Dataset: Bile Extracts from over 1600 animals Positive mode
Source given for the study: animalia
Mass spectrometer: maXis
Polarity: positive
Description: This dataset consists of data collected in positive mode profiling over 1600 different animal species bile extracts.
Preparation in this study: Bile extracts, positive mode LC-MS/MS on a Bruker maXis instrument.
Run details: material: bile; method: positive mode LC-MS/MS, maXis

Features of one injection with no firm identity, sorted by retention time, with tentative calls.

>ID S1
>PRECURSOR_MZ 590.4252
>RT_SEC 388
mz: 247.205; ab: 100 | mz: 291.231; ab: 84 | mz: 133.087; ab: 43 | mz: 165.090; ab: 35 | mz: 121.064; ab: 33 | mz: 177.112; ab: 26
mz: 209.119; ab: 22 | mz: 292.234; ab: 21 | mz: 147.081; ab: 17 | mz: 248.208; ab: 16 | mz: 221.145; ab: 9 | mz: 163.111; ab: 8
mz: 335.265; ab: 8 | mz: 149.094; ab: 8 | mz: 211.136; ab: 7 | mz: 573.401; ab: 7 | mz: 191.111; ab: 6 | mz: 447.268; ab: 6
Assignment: Tentatively CCCCCCCCCc1ccc(OCCOCCOCCOCCOCCOCCOCCOCCO)cc1 or a related isomer (C31H56O9, [M+NH4]+). Class: Benzene and substituted derivatives. Estimated probability 0.52.
Structure candidates for C31H56O9 [M+NH4]+, most likely first: CCCCCCC(C)(C)c1ccc(OCCOCCOCCOCCOCCOCCOCCOCCO)cc1 0.19; CCCCCCCCCc1ccc(OCCOCCOCCOCCOCCOCCOCCOCCO)cc1 0.19; not listed 0.62
Peak formulas, by exact mass: 121.064 C8H9O+; 147.081 C10H11O+; 163.111 C11H15O+; 165.090 C10H13O2+; 209.119 C12H17O3+; 247.205 C17H27O+; 291.231 C19H31O2+; 573.401 C31H57O9+

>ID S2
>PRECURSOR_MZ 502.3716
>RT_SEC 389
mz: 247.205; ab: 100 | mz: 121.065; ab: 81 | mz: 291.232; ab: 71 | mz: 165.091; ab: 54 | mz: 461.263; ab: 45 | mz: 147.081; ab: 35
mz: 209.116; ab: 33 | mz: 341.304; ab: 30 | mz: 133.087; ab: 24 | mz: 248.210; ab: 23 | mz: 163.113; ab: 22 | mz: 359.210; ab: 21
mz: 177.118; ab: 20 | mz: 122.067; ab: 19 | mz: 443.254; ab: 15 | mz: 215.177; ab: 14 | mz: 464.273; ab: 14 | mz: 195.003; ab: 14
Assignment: Tentative composition C27H52NO7+. Estimated probability 0.76.
Structure candidates for C27H48O7 [M+NH4]+, most likely first: CCCCCCCCCc1ccc(OCCOCCOCCOCCOCCOCCO)cc1 0.40; CCCCCCCCCc1ccccc1OCCOCCOCCOCCOCCOCCO 0.14; not listed 0.46
Peak formulas, by exact mass: 121.065 C8H9O+; 147.081 C10H11O+; 163.113 C11H15O+; 165.091 C10H13O2+; 209.116 C12H17O3+; 247.205 C17H27O+; 341.304 C21H41O3+; 359.210 C18H31O7+

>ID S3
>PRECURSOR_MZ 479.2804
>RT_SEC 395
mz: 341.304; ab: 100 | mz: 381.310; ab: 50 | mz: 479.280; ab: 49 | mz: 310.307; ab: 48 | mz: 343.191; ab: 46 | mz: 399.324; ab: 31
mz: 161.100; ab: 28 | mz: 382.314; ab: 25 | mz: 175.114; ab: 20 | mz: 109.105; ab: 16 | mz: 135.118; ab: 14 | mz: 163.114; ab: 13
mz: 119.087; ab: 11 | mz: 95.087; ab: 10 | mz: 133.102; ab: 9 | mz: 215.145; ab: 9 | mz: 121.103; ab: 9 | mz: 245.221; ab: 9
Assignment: Precursor loses SO3 to 399.324. By mass alone: 135.118 C10H15+, 133.102 C10H13+, 121.103 C9H13+.
